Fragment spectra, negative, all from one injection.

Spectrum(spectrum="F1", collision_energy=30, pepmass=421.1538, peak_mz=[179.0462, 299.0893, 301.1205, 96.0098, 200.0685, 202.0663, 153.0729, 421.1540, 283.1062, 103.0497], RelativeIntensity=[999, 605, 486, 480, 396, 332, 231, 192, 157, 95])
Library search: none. Candidate ion formulas, none certain: C19H25N4O5S- (100% of fragment height). By mass alone: 103.0497 C3H7N2O2-, 96.0098 C4H2NO2-. RT = 6.6 min

Spectrum(spectrum="F2", collision_energy=30, pepmass=345.1767, peak_mz=[145.1002, 229.1690, 224.9912, 59.0145, 315.1673, 168.0294, 145.0568, 127.0525, 271.2195, 110.0283, 169.0606, 129.0668, 180.9973], RelativeIntensity=[999, 791, 322, 165, 164, 159, 148, 104, 101, 97, 80, 70, 41], annotation=["C11H13-", "C10H21N4O2-", "", "C2H3O2-", "C13H23N4O5- loss of CH2O", "C7H6NO4-", "", "C5H7N2O2-", "", "", "C7H9N2O3-", "C5H9N2O2-", ""])
C14H25N4O6-; most likely C14H26N4O6 as [M-H]-. No structure assigned. Class: Polypeptides. This scan alone may not settle the call. Confidence 0.93. RT = 6.6 min.
Possible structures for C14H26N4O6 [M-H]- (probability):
- CC(=O)NC(C)C(=O)NC(CO)C(=O)NC(CCCCN)C(=O)O (in silico) 13%
- none of these 87%

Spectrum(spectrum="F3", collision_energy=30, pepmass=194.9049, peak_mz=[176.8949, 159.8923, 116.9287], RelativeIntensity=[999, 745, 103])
Likely inorganic or metal-containing ion. Confidence 0.80. RT = 6.5 min

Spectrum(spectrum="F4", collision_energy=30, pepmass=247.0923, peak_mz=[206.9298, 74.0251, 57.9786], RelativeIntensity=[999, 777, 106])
Best ion formula, uncertain: C9H15N2O6-. This scan alone may not settle the call. Much of the strong signal is not assigned to this ion. RT = 6.7 min

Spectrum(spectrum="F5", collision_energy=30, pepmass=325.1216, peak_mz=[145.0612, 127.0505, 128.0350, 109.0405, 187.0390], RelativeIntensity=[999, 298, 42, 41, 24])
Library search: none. Candidate ion formulas, none certain: C15H21N2O4S- (95% of fragment height). Precursor loses C6H12O6 to 145.0612. RT = 6.3 min

Spectrum(spectrum="F6", collision_energy=30, pepmass=396.1151, peak_mz=[131.0355, 113.0234, 85.0312], RelativeIntensity=[999, 597, 460], annotation=["C5H7O4-", "C5H5O3-", "C4H5O2-"])
Best ion formula, uncertain: C14H22NO12-. Confidence 0.54. RT = 6.6 min.
Possible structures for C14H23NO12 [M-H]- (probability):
- beta-GlcpA-(1->3)-GalpNAc, CC(=O)NC1C(O)OC(CO)C(O)C1OC1OC(C(=O)O)C(O)C(O)C1O 37%
- none of these 63%

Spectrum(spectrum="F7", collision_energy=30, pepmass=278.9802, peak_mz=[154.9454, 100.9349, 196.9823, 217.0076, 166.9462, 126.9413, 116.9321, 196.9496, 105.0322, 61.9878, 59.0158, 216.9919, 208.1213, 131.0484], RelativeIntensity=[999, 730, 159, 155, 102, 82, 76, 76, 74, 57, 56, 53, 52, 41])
Likely inorganic or metal-containing ion. This scan alone may not settle the call. Confidence 0.78. RT = 6.3 min

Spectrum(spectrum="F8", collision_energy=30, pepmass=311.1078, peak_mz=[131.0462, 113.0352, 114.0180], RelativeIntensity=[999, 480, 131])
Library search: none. Formula: undetermined. Precursor loses C6H12O6 to 131.0462. By mass alone: 114.0180 C4H4NO3-. RT = 6.4 min

Spectrum(spectrum="F9", collision_energy=30, pepmass=284.0986, peak_mz=[104.0355, 74.0266], RelativeIntensity=[999, 211], annotation=["C3H6NO3-", ""])
C9H18NO9-; most likely C9H19NO9 as [M-H]-. No structure assigned. Class: Carboxylic acids and derivatives. Confidence 0.84. RT = 6.4 min.
Possible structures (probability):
- NC(CO)C(=O)OC(O)C(O)C(O)C(O)C(O)CO as [M-H]- (in silico) 16%
- NC(CO)C(=O)OCC(O)C(O)C(O)CO as [M+HCOO]- 7%
- none of these 77%

Spectrum(spectrum="F10", collision_energy=30, pepmass=305.1343, peak_mz=[128.0365, 102.0573, 59.0139, 126.0194, 186.0401, 231.0975, 187.1052, 114.0199, 215.0655, 171.0773, 99.0467, 213.0864, 142.0513, 146.0468], RelativeIntensity=[999, 776, 770, 555, 521, 499, 359, 350, 337, 257, 207, 184, 169, 139], annotation=["C5H6NO3-", "C4H8NO2-", "C2H3O2-", "C5H4NO3-", "C7H8NO5-", "C9H15N2O5- loss of C3H6O2", "", "C4H4NO3-", "C8H11N2O5- loss of C4H10O2", "C7H11N2O3-", "C5H7O2-", "C9H13N2O4- loss of C3H8O3", "C6H8NO3-", "C5H8NO4-"])
C12H21N2O7-; most likely C10H18N2O5 as [M+CH3COO]-. No structure assigned. Another ion of the same compound would help confirm this. Confidence 0.71. RT = 6.6 min

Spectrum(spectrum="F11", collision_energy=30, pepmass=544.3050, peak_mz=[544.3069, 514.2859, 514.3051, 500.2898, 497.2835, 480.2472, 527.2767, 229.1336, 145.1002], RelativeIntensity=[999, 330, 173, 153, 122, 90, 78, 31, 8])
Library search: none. Candidate ion formulas, none certain: C26H46N3O7S- (100% of fragment height). Precursor loses NH3 to 527.2767. RT = 6.5 min

Spectrum(spectrum="F12", collision_energy=30, pepmass=261.0557, peak_mz=[161.0468, 141.0053, 99.0073, 80.9163, 183.0170, 87.0070, 179.0573, 102.0523, 59.0155, 85.0294, 71.0123, 44.9984, 117.0189, 109.0443], RelativeIntensity=[999, 908, 403, 344, 304, 252, 241, 182, 138, 124, 114, 60, 49, 47], annotation=["C6H9O5-", "C2H5O7-", "C2H4NaO3-", "", "", "", "C6H11O6- loss of C2H3NaO2", "", "C2H3O2-", "C4H5O2-", "", "CHO2-", "C4H5O4-", ""])
Best ion formula, uncertain: C8H14NaO8-. Another ion of the same compound would help confirm this. Confidence 0.78. RT = 6.4 min

Spectrum(spectrum="F13", collision_energy=30, pepmass=256.0939, peak_mz=[74.0259, 125.0721, 101.0734, 137.0701], RelativeIntensity=[999, 812, 584, 170], annotation=["C2H4NO2-", "", "", ""])
Tentatively Glycero-3-phosphocholine, C[N+](C)(C)CCOP(=O)([O-])OCC(O)CO or a related isomer (C8H20NO6P, [M-H]-). Class: Glycerophospholipids. This scan alone may not settle the call. Confidence 0.62. RT = 6.4 min.
Possible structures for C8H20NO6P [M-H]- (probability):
- Glycero-3-phosphocholine, C[N+](C)(C)CCOP(=O)([O-])OCC(O)CO 18%
- none of these 82%

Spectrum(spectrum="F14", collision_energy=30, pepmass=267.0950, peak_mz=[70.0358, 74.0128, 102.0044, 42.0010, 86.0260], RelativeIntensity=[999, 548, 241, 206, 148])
Best ion formula, uncertain: C10H16N2NaO5-. Another ion of the same compound would help confirm this. Much of the strong signal is not assigned to this ion. The spectrum may be mixed. RT = 6.6 min

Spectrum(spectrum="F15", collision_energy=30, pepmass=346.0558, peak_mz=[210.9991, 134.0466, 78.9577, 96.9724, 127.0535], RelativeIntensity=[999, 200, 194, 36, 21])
Composition C10H13N5O7P-; not identified further. This scan alone may not settle the call. RT = 6.5 min

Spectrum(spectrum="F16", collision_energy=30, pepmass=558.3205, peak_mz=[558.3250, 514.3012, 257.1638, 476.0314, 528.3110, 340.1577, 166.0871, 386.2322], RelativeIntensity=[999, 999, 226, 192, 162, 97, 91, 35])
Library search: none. Candidate ion formulas, none certain: C35H44NO5- (86% of fragment height). Precursor loses CH2O to 528.3110. RT = 6.6 min

Spectrum(spectrum="F17", collision_energy=30, pepmass=186.0403, peak_mz=[126.0207, 59.0147, 114.0226, 72.0083, 71.0163, 113.0067, 96.0055, 54.0369, 41.9998, 42.0026], RelativeIntensity=[999, 410, 380, 242, 240, 227, 209, 157, 138, 138], annotation=["C5H4NO3- loss of C2H4O2", "C2H3O2-", "", "C2H2NO2-", "", "", "", "", "CNO-", ""])
Best ion formula, uncertain: C7H8NO5-. Confidence 0.51. RT = 6.6 min

Spectrum(spectrum="F18", collision_energy=30, pepmass=217.0823, peak_mz=[59.0140, 88.0407, 156.9813, 61.9885, 128.0369, 129.0255], RelativeIntensity=[999, 233, 179, 175, 40, 21], annotation=["C2H3O2-", "C3H6NO2-", "", "", "", ""])
Best ion formula, uncertain: C8H13N2O5-. Confidence 0.51. The spectrum may be mixed. RT = 6.5 min

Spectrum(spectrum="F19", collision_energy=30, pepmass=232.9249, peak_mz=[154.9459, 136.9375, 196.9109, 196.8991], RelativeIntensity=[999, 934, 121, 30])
Likely inorganic or metal-containing ion. Confidence 0.80. The spectrum may be mixed. RT = 6.6 min

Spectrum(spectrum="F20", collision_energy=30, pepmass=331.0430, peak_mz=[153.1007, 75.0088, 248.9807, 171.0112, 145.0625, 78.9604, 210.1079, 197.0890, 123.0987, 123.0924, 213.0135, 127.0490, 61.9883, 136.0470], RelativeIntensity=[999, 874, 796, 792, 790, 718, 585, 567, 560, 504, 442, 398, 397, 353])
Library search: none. Formula: undetermined. By mass alone: 75.0088 C2H3O3-. RT = 6.4 min

Spectrum(spectrum="F21", collision_energy=30, pepmass=283.1042, peak_mz=[168.0805, 59.0147, 248.9881, 126.0422, 157.0293, 183.9891, 179.0924, 145.0645, 265.0458, 168.0143, 248.0623, 113.0307, 150.0600, 154.0150], RelativeIntensity=[999, 481, 393, 249, 247, 221, 195, 190, 177, 176, 171, 168, 133, 101], annotation=["", "C2H3O2-", "", "C2H8NO5-", "", "", "", "", "", "", "", "", "", "C6H4NO4-"])
C11H15N4O5-; most likely C11H16N4O5 as [M-H]-. No structure assigned. Class: Carboxylic acids and derivatives. This scan alone may not settle the call. Confidence 0.93. The spectrum may be mixed. RT = 6.5 min.
Possible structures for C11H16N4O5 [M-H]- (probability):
- Cn1cnc(CC(NC(=O)C(N)CC(=O)O)C(=O)O)c1 (in silico) 10%
- Cn1cncc1CC(NC(=O)C(N)CC(=O)O)C(=O)O (in silico) 3%
- none of these 87%

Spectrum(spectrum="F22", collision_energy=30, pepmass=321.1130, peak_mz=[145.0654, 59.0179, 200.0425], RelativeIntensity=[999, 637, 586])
Best ion formula, uncertain: C20H17O4-. Much of the strong signal is not assigned to this ion. RT = 6.6 min

Spectrum(spectrum="F23", collision_energy=30, pepmass=247.0923, peak_mz=[141.0659, 59.0145, 100.9737, 159.0867, 166.9419, 74.0264, 112.0397, 166.9562, 206.9343, 41.9982, 85.0431, 72.9907, 61.9855, 98.0622], RelativeIntensity=[999, 367, 341, 338, 292, 292, 283, 216, 193, 152, 127, 118, 105, 99], annotation=["C6H9N2O2-", "C2H3O2-", "", "", "", "C2H4NO2-", "C5H6NO2-", "", "", "CNO-", "", "", "", "C5H8NO-"])
Best ion formula, uncertain: C9H15N2O6-. Confidence 0.79. RT = 6.5 min

Spectrum(spectrum="F24", collision_energy=30, pepmass=415.2308, peak_mz=[284.1302, 130.0888, 128.0360, 197.1237, 241.1240, 255.0865, 131.0836, 415.2335, 173.1071, 89.0237, 161.0192, 242.1229, 129.0240, 72.9952], RelativeIntensity=[999, 490, 394, 294, 289, 260, 240, 237, 183, 175, 118, 108, 106, 99], annotation=["", "C6H12NO2-", "C5H6NO3-", "C5H17N4O4-", "", "", "C5H11N2O2-", "C17H31N6O6- (precursor)", "C11H13N2-", "C3H5O3-", "C4H5N2O5-", "", "", ""])
Tentatively Arg-Glu-Leu, CC(C)CC(NC(=O)C(CCC(=O)O)NC(=O)C(N)CCCN=C(N)N)C(=O)O or a related isomer (C17H32N6O6, [M-H]-). Class: Polypeptides. Confidence 0.50. RT = 6.4 min

Spectrum(spectrum="F25", collision_energy=30, pepmass=241.0123, peak_mz=[78.9590, 241.0129, 96.9681, 99.9496, 59.0138], RelativeIntensity=[999, 507, 357, 290, 167], annotation=["O3P-", "C6H10O8P- (precursor)", "H2O4P-", "", "C2H3O2-"])
C6H10O8P-; most likely C6H11O8P as [M-H]-. No structure assigned. Confidence 0.84. RT = 6.4 min

Spectrum(spectrum="F26", collision_energy=30, pepmass=372.2231, peak_mz=[145.0994, 129.1045, 59.0139, 115.0869, 158.1289, 229.1680, 61.9883, 372.2263, 226.1159], RelativeIntensity=[999, 443, 436, 327, 294, 236, 184, 150, 117], annotation=["C6H13N2O2-", "C6H13N2O-", "C2H3O2-", "C5H11N2O-", "C7H16N3O-", "", "", "C16H30N5O5- (precursor)", "C5H16N5O5-"])
Composition C16H30N5O5-; not identified further. This scan alone may not settle the call. Confidence 0.98. RT = 6.5 min

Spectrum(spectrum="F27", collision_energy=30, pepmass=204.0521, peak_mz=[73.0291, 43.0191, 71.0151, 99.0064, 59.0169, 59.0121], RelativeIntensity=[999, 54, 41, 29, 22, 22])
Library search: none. Formula: undetermined. By mass alone: 73.0291 C3H5O2-, 43.0191 C2H3O-. RT = 6.4 min

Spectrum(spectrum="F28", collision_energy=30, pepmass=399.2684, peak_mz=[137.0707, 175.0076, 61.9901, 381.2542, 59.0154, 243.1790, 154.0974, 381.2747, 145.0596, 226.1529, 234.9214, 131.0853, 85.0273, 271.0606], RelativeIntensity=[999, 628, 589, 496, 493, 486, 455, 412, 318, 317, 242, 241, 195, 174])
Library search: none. Candidate ion formulas, none certain: C21H39N2O3S- (64% of fragment height). By mass alone: 59.0154 C2H3O2-. RT = 6.5 min

Spectrum(spectrum="F29", collision_energy=30, pepmass=245.1131, peak_mz=[126.0204, 102.0555, 84.0461, 165.0391, 42.0019, 59.0128, 153.0677, 61.9862, 112.0741, 100.0420, 128.0382, 215.0685, 171.0731, 127.0875], RelativeIntensity=[999, 787, 510, 429, 360, 299, 275, 263, 235, 223, 189, 163, 145, 125], annotation=["C5H4NO3-", "C4H8NO2-", "C4H6NO-", "", "", "C2H3O2-", "C7H9N2O2- loss of C3H8O3", "", "", "C4H6NO2-", "", "C8H11N2O5- loss of C2H6", "", "C6H11N2O-"])
Best ion formula, uncertain: C10H17N2O5-. Confidence 0.79. RT = 6.6 min

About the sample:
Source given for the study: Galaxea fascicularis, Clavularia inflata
Acquired on: ABI Sciex 6600 TripleTOF
Preparation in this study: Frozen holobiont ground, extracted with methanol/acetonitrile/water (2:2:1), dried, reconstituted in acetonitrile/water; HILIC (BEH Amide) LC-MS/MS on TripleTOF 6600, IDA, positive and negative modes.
Treatment: heat stress (33 °C)
Method: HILIC, negative mode
Material: whole coral holobiont
Time: 72 h
Study: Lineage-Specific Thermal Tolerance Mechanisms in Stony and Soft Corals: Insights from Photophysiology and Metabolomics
